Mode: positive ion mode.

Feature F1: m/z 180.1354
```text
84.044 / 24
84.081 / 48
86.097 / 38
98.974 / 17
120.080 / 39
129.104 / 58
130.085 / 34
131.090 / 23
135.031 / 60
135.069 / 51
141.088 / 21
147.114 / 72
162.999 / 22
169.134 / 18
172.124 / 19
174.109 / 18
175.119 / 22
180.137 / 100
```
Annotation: Small ions: 86.097 C5H12N+, 84.081 C5H10N+. Possible markers: 86.097 (leucine or isoleucine immonium), 84.081 (lysine or pipecolate immonium). No confident formula. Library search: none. It comes off at 66 s.

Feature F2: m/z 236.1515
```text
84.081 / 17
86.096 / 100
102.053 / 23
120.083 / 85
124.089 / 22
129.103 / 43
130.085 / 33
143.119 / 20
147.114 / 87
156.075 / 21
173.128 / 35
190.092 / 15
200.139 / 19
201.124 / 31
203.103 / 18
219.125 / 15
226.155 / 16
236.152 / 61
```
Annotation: Mass differences fit NH3 to 219.125. Small ions: 86.096 C5H12N+, 84.081 C5H10N+. Possible markers: 86.096 (leucine or isoleucine immonium), 84.081 (lysine or pipecolate immonium). No confident formula. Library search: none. It comes off at 97 s.

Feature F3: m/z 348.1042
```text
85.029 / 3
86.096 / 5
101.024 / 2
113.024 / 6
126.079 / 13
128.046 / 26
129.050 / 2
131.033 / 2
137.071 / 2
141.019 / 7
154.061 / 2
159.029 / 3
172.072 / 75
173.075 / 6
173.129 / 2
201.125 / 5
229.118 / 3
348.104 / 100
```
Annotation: [M+H]+ of C12H17N3O9; a weak lead is Cc1ncc([N+](=O)[O-])n1CCOC1OC(C(=O)O)C(O)C(O)C1O or something close to it. Class: Organooxygen compounds. (p = 0.52). It comes off at 97 s.
Annotated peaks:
- m/z 85.029 C4H5O2+
- m/z 86.096 C5H12N+
- m/z 113.024 C5H5O3+
- m/z 128.046 C4H6N3O2+
- m/z 141.019 C6H5O4+
- m/z 172.072 C6H10N3O3+ loss of C6H8O6
- m/z 201.125 C9H17N2O3+ loss of C3HNO6
- m/z 348.104 C12H18N3O9+ precursor
Ranked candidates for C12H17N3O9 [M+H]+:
- Cc1ncc([N+](=O)[O-])n1CCOC1OC(C(=O)O)C(O)C(O)C1O: 0.52
- something else: 0.48

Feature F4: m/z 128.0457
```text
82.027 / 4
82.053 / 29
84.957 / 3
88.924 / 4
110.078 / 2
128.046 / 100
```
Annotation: Ion C4H6N3O2+, likely [M+H]+ of C4H5N3O2; structure open. It comes off at 99 s.

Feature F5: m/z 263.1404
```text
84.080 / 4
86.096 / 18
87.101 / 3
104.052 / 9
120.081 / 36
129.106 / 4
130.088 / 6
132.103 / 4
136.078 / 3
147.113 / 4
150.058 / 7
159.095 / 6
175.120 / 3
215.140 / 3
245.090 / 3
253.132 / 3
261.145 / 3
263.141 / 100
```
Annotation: [M+H]+ of C11H22N2O3S; a weak lead is Leu-met, CSCCC(NC(=O)C(N)CC(C)C)C(=O)O or something close to it. This scan alone may not settle the call. (p = 0.52). It comes off at 121 s.
Annotated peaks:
- m/z 84.080 C5H10N+ loss of C6H13NO3S
- m/z 86.096 C5H12N+ loss of C6H11NO3S
- m/z 104.052 C4H10NS+ loss of C7H13NO3
- m/z 120.081 C8H10N+ loss of C3H13NO3S
- m/z 130.088 C6H12NO2+ loss of C5H11NOS
- m/z 132.103 C6H14NO2+ loss of C5H9NOS
- m/z 136.078 C5H14NOS+ loss of C6H9NO2
- m/z 147.113 C6H15N2O2+ loss of C5H8OS
- m/z 150.058 C5H12NO2S+ loss of C6H11NO
- m/z 159.095 C7H15N2S+ loss of C4H8O3
- m/z 215.140 C10H19N2O3+ loss of CH4S
- m/z 263.141 C11H23N2O3S+ precursor
Ranked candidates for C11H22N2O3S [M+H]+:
- H-Ile-Met-OH, CCC(C)C(N)C(=O)NC(CCSC)C(=O)O: 0.07
- Leu-met, CSCCC(NC(=O)C(N)CC(C)C)C(=O)O: 0.03
- something else: 0.90

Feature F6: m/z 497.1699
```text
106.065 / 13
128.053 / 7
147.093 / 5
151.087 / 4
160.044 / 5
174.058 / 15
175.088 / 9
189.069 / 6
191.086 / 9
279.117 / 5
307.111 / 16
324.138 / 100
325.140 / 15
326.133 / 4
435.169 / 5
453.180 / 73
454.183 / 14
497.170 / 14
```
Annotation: Ion C21H29N4O8S+, likely [M+H]+ of C21H28N4O8S; structure open. (p = 0.84). It comes off at 132 s.
Annotated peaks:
- m/z 106.065 C7H8N+
- m/z 128.053 C6H10NS+
- m/z 147.093 C9H11N2+
- m/z 151.087 C8H11N2O+
- m/z 160.044 C6H10NO2S+
- m/z 174.058 C7H12NO2S+
- m/z 175.088 C10H11N2O+
- m/z 435.169 C20H27N4O5S+ loss of CH2O3
- m/z 453.180 C20H29N4O6S+ loss of CO2
- m/z 497.170 C21H29N4O8S+ precursor
Ranked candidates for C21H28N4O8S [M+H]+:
- CC1(C)SC(C(NC(=O)C(NC(=O)CCC(N)C(=O)O)c2ccccc2)C(=O)O)NC1C(=O)O (in silico): 0.15
- something else: 0.85

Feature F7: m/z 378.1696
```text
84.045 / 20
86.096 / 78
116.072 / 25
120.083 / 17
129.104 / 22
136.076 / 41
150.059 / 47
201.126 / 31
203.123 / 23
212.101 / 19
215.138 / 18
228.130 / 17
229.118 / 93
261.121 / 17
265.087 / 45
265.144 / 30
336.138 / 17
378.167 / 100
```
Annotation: Best ion formula, uncertain: C15H28N3O6S+. (p = 0.58). It comes off at 134 s.
Annotated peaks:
- m/z 84.045 C4H6NO+
- m/z 86.096 C5H12N+
- m/z 116.072 C5H10NO2+
- m/z 120.083 C5H14NS+
- m/z 129.104 C6H13N2O+
- m/z 136.076 C8H10NO+
- m/z 150.059 C5H12NO2S+
- m/z 203.123 C9H19N2OS+ loss of C6H9NO5
- m/z 212.101 C9H14N3O3+ loss of C6H14O3S
- m/z 215.138 C10H19N2O3+ loss of C5H9NO3S
- m/z 229.118 C10H17N2O4+ loss of C5H11NO2S
- m/z 261.121 C14H17N2O3+ loss of CH11NO3S
- m/z 265.144 C12H25O4S+ loss of C3H3N3O2
- m/z 378.167 C15H28N3O6S+ precursor
Ranked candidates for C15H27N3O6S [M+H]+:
- Ile-Asp-Met, CCC(C)C(N)C(=O)NC(CC(=O)O)C(=O)NC(CCSC)C(=O)O: 0.14
- Leu-Asp-Met, CSCCC(NC(=O)C(CC(=O)O)NC(=O)C(N)CC(C)C)C(=O)O: 0.09
- Asp-Ile-Met, CCC(C)C(NC(=O)C(N)CC(=O)O)C(=O)NC(CCSC)C(=O)O: 0.05
- Val-Glu-Met, CSCCC(NC(=O)C(CCC(=O)O)NC(=O)C(N)C(C)C)C(=O)O: 0.04
- Asp-Leu-Met, CSCCC(NC(=O)C(CC(C)C)NC(=O)C(N)CC(=O)O)C(=O)O: 0.04
- something else: 0.64

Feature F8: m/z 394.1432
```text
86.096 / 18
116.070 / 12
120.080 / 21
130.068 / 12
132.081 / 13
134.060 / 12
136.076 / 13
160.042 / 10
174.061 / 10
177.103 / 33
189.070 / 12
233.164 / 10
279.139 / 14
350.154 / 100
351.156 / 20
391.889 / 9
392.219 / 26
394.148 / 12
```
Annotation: Mass differences fit CO2 to 350.154. Small ions: 116.070 C5H10NO2+, 86.096 C5H12N+. Possible markers: 86.096 (leucine or isoleucine immonium). Formula candidates: C18H24N3O5S+, score 0.09. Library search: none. It comes off at 143 s.

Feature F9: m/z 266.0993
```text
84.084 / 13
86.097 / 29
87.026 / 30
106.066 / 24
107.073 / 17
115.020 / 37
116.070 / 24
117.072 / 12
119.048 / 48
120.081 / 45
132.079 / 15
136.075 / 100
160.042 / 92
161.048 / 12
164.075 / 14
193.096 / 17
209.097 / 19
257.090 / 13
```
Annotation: Best ion formula, uncertain: C11H17NNaO5+. This ion alone may not settle the call. (p = 0.71). It comes off at 159 s.
Annotated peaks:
- m/z 86.097 C5H12N+ loss of C6H5NaO5
- m/z 106.066 C7H8N+ loss of C4H9NaO5
- m/z 116.070 C5H10NO2+ loss of C6H7NaO3
- m/z 120.081 C8H10N+ loss of C3H7NaO5
- m/z 136.075 C8H10NO+ loss of C3H7NaO4

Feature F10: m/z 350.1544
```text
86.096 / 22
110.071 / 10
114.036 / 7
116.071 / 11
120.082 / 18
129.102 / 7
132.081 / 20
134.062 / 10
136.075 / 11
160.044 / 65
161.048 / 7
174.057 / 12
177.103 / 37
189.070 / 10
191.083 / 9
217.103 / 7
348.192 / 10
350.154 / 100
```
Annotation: Formula candidates: C17H24N3O3S+, score 0.50. Top candidate: [M+H]+ of C17H23N3O3S. Assuming C17H24N3O3S+: peaks explained: 191.083 C10H11N2O2+, 177.103 C10H13N2O+, 174.057 C7H12NO2S+, 160.044 C6H10NO2S+, 136.075 C8H10NO+, 134.062 C5H12NOS+, 132.081 C9H10N+, 129.102 C6H13N2O+, 120.082 C8H10N+, 116.071 C5H10NO2+, 114.036 C5H8NS+, 110.071 C5H8N3+, 86.096 C5H12N+. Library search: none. It comes off at 164 s.

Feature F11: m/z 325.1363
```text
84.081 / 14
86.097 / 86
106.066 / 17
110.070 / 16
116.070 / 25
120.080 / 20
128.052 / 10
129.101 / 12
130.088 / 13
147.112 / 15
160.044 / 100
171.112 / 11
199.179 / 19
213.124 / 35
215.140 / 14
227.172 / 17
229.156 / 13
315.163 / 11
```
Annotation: Small ions: 116.070 C5H10NO2+, 86.097 C5H12N+, 84.081 C5H10N+. Possible markers: 86.097 (leucine or isoleucine immonium). No confident formula. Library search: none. It comes off at 166 s.

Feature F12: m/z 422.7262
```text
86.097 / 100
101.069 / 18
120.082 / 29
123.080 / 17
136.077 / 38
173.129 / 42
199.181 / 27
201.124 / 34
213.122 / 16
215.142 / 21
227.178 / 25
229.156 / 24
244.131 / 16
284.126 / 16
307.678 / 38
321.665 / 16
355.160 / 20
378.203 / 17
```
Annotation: Small ions: 86.097 C5H12N+. Possible markers: 86.097 (leucine or isoleucine immonium). No confident formula. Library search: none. It comes off at 167 s.

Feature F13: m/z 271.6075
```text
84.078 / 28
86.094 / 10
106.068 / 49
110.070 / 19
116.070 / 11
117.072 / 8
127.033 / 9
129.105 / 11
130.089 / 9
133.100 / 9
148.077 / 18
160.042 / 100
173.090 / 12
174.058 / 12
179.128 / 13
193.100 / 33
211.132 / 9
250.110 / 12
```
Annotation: No confident formula. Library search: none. It comes off at 178 s.

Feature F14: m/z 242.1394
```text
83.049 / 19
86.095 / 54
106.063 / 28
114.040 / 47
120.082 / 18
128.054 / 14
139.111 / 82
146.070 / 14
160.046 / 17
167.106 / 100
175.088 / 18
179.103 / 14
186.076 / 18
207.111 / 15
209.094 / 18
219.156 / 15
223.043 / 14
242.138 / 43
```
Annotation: Best ion formula, uncertain: C12H20NO4+. It comes off at 180 s.

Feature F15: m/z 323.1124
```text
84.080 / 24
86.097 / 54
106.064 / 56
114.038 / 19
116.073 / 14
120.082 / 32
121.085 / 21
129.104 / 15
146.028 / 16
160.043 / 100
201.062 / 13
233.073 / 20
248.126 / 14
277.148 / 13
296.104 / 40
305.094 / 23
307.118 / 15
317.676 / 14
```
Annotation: Small ions: 129.104 C6H13N2O+, 121.085 C5H13O3+, 86.097 C5H12N+, 84.080 C5H10N+. Possible markers: 86.097 (leucine or isoleucine immonium), 84.080 (lysine or pipecolate immonium). No confident formula. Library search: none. It comes off at 183 s.

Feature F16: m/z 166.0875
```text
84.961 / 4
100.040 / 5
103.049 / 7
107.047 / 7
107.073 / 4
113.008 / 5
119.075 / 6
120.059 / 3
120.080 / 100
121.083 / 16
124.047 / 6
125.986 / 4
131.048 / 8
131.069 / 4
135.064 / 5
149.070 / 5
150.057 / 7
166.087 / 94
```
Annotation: Best ion formula, uncertain: C9H12NO2+. This scan alone may not settle the call. (p = 0.76). It comes off at 196 s.
Annotated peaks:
- m/z 100.040 C4H6NO2+ loss of C5H6
- m/z 120.080 C8H10N+ loss of CH2O2
- m/z 131.048 C9H7O+ loss of H2O + NH3
- m/z 166.087 C9H12NO2+ precursor
Ranked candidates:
- Cinnamic acid, O=C(O)C=Cc1ccccc1 as [M+NH4]+: 0.21
- Phenylalanine, NC(Cc1ccccc1)C(=O)O as [M+H]+: 0.05
- something else: 0.74

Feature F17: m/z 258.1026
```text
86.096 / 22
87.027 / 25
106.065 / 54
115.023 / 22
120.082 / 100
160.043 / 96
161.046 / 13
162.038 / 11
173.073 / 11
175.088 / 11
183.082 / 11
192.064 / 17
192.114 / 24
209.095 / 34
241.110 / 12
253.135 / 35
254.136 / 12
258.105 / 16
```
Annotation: Small ions: 86.096 C5H12N+. Possible markers: 86.096 (leucine or isoleucine immonium). No confident formula. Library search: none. It comes off at 200 s.

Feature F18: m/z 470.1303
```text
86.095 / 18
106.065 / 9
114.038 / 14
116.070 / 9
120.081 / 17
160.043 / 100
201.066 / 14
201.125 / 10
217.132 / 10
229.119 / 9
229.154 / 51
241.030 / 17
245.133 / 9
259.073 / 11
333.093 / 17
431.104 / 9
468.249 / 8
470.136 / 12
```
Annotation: Small ions: 120.081 C8H10N+, 116.070 C5H10NO2+, 86.095 C5H12N+. Possible markers: 120.081 (phenylalanine immonium), 86.095 (leucine or isoleucine immonium). No confident formula. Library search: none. It comes off at 201 s.

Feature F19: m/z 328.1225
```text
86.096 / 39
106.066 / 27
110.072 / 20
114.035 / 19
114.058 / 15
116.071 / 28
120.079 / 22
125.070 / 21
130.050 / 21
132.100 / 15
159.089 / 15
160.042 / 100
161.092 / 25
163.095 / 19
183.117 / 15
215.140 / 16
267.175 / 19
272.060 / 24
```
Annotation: Mass differences fit C4H8 to 272.060. Small ions: 116.071 C5H10NO2+, 106.066 C7H8N+, 86.096 C5H12N+. Possible markers: 86.096 (leucine or isoleucine immonium). No confident formula. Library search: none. It comes off at 202 s.

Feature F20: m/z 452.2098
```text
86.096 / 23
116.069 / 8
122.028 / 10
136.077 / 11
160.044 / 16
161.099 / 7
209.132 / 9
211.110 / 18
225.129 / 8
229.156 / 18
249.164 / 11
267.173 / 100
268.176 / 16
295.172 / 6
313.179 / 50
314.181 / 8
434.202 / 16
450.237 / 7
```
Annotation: Best ion formula, uncertain: C23H34NO6S+. The call may need more than this one scan. (p = 0.53). It comes off at 203 s.
Annotated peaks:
- m/z 86.096 C5H12N+
- m/z 116.069 C5H10NO2+
- m/z 122.028 C3H8NO2S+
- m/z 136.077 C8H10NO+
- m/z 160.044 C6H10NO2S+
- m/z 161.099 C8H17OS+
- m/z 209.132 C16H17+
- m/z 211.110 C15H15O+
- m/z 267.173 C19H23O+ loss of C4H11NO5S
- m/z 313.179 C20H25O3+ loss of C3H9NO3S
- m/z 434.202 C23H32NO5S+ loss of H2O

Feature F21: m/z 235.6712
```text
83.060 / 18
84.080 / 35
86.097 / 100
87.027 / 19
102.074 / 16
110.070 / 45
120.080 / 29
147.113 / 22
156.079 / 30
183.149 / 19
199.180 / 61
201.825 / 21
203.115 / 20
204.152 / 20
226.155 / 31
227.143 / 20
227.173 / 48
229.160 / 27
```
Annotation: No confident formula. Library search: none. It comes off at 207 s.

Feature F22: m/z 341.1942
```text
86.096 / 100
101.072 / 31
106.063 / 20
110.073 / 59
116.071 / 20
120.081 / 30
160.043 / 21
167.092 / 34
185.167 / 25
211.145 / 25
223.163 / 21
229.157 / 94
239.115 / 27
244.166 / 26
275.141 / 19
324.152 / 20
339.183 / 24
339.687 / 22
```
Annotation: Small ions: 116.071 C5H10NO2+, 101.072 C4H9N2O+, 86.096 C5H12N+. Possible markers: 86.096 (leucine or isoleucine immonium). No confident formula. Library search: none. It comes off at 210 s.

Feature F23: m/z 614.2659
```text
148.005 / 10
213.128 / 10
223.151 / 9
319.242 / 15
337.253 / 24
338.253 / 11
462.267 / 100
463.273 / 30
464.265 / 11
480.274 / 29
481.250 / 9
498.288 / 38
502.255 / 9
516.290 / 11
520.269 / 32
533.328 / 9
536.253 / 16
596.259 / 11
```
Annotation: Mass differences fit H2O to 596.259, H3PO4 to 516.290. No confident formula. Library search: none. It comes off at 214 s.

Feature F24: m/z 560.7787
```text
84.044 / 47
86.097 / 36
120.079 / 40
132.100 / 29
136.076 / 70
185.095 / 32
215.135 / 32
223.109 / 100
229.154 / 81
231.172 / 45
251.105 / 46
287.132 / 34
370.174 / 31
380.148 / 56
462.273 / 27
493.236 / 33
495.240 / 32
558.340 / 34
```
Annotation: Small ions: 86.097 C5H12N+. Possible markers: 86.097 (leucine or isoleucine immonium). No confident formula. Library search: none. It comes off at 218 s.

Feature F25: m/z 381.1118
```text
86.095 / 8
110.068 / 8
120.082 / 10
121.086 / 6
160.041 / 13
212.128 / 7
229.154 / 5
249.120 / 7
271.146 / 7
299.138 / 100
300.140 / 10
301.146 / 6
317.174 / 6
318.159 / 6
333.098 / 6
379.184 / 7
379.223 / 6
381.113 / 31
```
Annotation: Small ions: 121.086 C5H13O3+, 86.095 C5H12N+. No confident formula. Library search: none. It comes off at 220 s.

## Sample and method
Species: Mus musculus
Instrument: maXis
Preparation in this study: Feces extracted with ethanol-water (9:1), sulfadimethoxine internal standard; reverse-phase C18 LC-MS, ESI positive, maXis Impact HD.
Run details: method: reverse phase C18, ESI positive, maXis Impact HD; treatment: high-fat diet; strain: C57Bl/6; material: feces; health: NASH, obesity, HCC,CD8KO, ABX; antibiotics: ampicillin, vancomycin, neomycin, metronidazole; genotype: Cd8a knockout; time: 11 months; extract: ethanol-water (9:1)
Title: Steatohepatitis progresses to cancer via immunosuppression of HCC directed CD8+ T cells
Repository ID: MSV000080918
